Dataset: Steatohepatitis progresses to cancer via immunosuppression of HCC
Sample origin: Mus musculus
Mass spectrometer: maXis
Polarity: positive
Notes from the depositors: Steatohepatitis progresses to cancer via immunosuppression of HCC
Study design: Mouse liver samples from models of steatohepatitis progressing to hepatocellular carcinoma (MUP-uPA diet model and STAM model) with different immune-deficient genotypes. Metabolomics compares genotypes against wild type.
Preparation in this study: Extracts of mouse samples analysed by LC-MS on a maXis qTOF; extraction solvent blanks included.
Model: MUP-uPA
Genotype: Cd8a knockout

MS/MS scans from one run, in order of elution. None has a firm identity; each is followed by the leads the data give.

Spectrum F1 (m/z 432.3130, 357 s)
	Mz = 110.1014, intensity = 87
	Mz = 133.0659, intensity = 278, ann = C9H9O+
	Mz = 133.1042, intensity = 145
	Mz = 135.1191, intensity = 99, ann = C10H15+
	Mz = 137.0470, intensity = 740
	Mz = 138.0506, intensity = 75
	Mz = 139.0531, intensity = 447
	Mz = 161.1364, intensity = 85
	Mz = 165.1335, intensity = 89
	Mz = 173.1299, intensity = 85
	Mz = 179.1105, intensity = 95
	Mz = 198.1363, intensity = 84
	Mz = 215.1818, intensity = 92, ann = C16H23+
	Mz = 239.1785, intensity = 87, ann = C18H23+
	Mz = 247.1710, intensity = 82, ann = C16H23O2+
	Mz = 251.2075, intensity = 111
	Mz = 261.1898, intensity = 75
	Mz = 268.2072, intensity = 75, ann = C19H26N+
	Mz = 339.2762, intensity = 114
	Mz = 354.2488, intensity = 78, ann = C23H32NO2+ (C3H10O2 lost)
	Mz = 355.2693, intensity = 167, ann = C24H35O2+ (C2H7NO2 lost)
	Mz = 379.2750, intensity = 109
	Mz = 389.2784, intensity = 87
	Mz = 391.2856, intensity = 181, ann = C24H39O4+ (C2H3N lost)
	Mz = 395.2843, intensity = 112
	Mz = 397.3172, intensity = 101
	Mz = 399.3046, intensity = 97
	Mz = 413.3023, intensity = 112
	Mz = 414.3020, intensity = 657, ann = C26H40NO3+ (H2O lost)
	Mz = 415.3119, intensity = 174
	Mz = 416.3058, intensity = 121
	Mz = 417.2741, intensity = 118
	Mz = 429.2974, intensity = 111
	Mz = 430.2279, intensity = 78
	Mz = 430.2953, intensity = 573
	Mz = 432.3108, intensity = 999, ann = precursor
ID: Best ion formula, uncertain: C26H42NO4+.

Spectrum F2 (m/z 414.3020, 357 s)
	Mz = 119.0864, intensity = 159, ann = C9H11+
	Mz = 121.1046, intensity = 125
	Mz = 123.1152, intensity = 114
	Mz = 133.1026, intensity = 204, ann = C10H13+
	Mz = 135.1207, intensity = 129
	Mz = 147.1231, intensity = 166
	Mz = 149.1321, intensity = 114, ann = C11H17+
	Mz = 161.1343, intensity = 200, ann = C12H17+
	Mz = 163.1127, intensity = 182, ann = C11H15O+
	Mz = 171.1165, intensity = 96, ann = C13H15+
	Mz = 173.0987, intensity = 110, ann = C12H13O+
	Mz = 175.1519, intensity = 221
	Mz = 181.1248, intensity = 82, ann = C11H17O2+
	Mz = 185.1400, intensity = 90
	Mz = 189.1667, intensity = 88, ann = C14H21+
	Mz = 195.1437, intensity = 123
	Mz = 201.1631, intensity = 118, ann = C15H21+
	Mz = 203.1826, intensity = 118, ann = C15H23+
	Mz = 235.1382, intensity = 127
	Mz = 235.1663, intensity = 131
	Mz = 238.1436, intensity = 108, ann = C13H20NO3+
	Mz = 301.2156, intensity = 86, ann = C20H29O2+
	Mz = 314.2244, intensity = 102
	Mz = 321.2663, intensity = 188
	Mz = 339.2677, intensity = 235, ann = C24H35O+ (C2H5NO2 lost)
	Mz = 357.2795, intensity = 995, ann = C24H37O2+ (C2H3NO lost)
	Mz = 358.2815, intensity = 208
	Mz = 363.2558, intensity = 108
	Mz = 375.2876, intensity = 163, ann = C24H39O3+ (C2HN lost)
	Mz = 383.2773, intensity = 108
	Mz = 396.2489, intensity = 102
	Mz = 397.3090, intensity = 225
	Mz = 398.3000, intensity = 100
	Mz = 402.7578, intensity = 106
	Mz = 412.2750, intensity = 174
	Mz = 414.2993, intensity = 999, ann = precursor
ID: Best ion formula, uncertain: C26H40NO3+. This ion alone may not settle the call.

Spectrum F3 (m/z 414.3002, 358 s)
	Mz = 86.0944, intensity = 101
	Mz = 91.0540, intensity = 94, ann = C7H7+
	Mz = 95.0855, intensity = 101, ann = C7H11+
	Mz = 107.0861, intensity = 115, ann = C8H11+
	Mz = 109.1053, intensity = 88
	Mz = 119.0846, intensity = 172, ann = C9H11+
	Mz = 131.0875, intensity = 168, ann = C10H11+
	Mz = 133.1010, intensity = 126, ann = C10H13+
	Mz = 135.1157, intensity = 128, ann = C10H15+
	Mz = 145.1024, intensity = 115, ann = C11H13+
	Mz = 159.1153, intensity = 86
	Mz = 171.1227, intensity = 155
	Mz = 174.1004, intensity = 172
	Mz = 181.1267, intensity = 191
	Mz = 183.1202, intensity = 94
	Mz = 195.1452, intensity = 118
	Mz = 211.1487, intensity = 136, ann = C16H19+
	Mz = 212.1985, intensity = 88
	Mz = 213.1663, intensity = 118, ann = C16H21+
	Mz = 215.1825, intensity = 107, ann = C16H23+
	Mz = 257.2280, intensity = 86, ann = C19H29+
	Mz = 273.2256, intensity = 105, ann = C19H29O+
	Mz = 301.2134, intensity = 115
	Mz = 317.2880, intensity = 113, ann = C22H37O+ (C4H3NO2 lost)
	Mz = 321.2628, intensity = 183, ann = C24H33+ (C2H7NO3 lost)
	Mz = 322.2685, intensity = 109
	Mz = 357.2801, intensity = 840, ann = C24H37O2+ (C2H3NO lost)
	Mz = 358.2872, intensity = 191
	Mz = 375.2889, intensity = 136, ann = C24H39O3+ (C2HN lost)
	Mz = 377.2285, intensity = 92
	Mz = 397.2472, intensity = 126
	Mz = 397.3264, intensity = 164
	Mz = 412.2309, intensity = 141
	Mz = 412.2752, intensity = 124
	Mz = 412.3147, intensity = 109
	Mz = 414.3026, intensity = 999, ann = precursor
ID: Best ion formula, uncertain: C26H40NO3+. This ion alone may not settle the call.
